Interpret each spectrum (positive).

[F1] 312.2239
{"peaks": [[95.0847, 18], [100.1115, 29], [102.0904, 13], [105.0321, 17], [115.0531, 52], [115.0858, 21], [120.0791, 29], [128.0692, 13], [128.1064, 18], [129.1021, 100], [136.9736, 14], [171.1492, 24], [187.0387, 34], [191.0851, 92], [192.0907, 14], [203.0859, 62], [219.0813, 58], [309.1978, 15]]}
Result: Fragments with one fitting formula: 115.0858 C5H11N2O+, 100.1115 C6H14N+. tR 7.2 min.

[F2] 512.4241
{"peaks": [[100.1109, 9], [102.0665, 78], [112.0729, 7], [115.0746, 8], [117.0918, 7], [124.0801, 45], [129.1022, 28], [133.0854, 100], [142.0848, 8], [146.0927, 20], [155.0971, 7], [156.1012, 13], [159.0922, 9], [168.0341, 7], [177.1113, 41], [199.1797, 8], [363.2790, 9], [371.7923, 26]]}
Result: Fragments with one fitting formula: 100.1109 C6H14N+. tR 7.2 min.

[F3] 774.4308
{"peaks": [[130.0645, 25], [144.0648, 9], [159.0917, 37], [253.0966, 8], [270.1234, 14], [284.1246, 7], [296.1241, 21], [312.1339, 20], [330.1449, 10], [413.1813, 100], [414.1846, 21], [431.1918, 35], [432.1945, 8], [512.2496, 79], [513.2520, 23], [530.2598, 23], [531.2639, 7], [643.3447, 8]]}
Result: C38H60N7O10+; most likely C38H59N7O10 as [M+H]+. No structure assigned. Confidence 0.80. tR 7.5 min.
Peak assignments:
- 130.0645 = C9H8N+
- 144.0648 = C6H10NO3+
- 159.0917 = C10H11N2+
- 253.0966 = C15H13N2O2+

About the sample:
Organism or sample type: Photorhabdus or Xenorhabdus
Acquired on: impact
Study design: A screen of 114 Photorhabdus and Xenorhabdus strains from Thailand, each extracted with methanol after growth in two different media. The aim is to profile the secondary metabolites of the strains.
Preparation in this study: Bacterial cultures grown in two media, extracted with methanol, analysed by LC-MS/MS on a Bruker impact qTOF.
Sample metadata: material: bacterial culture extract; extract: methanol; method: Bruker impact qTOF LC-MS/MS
Study: PhotoXeno Thai screen
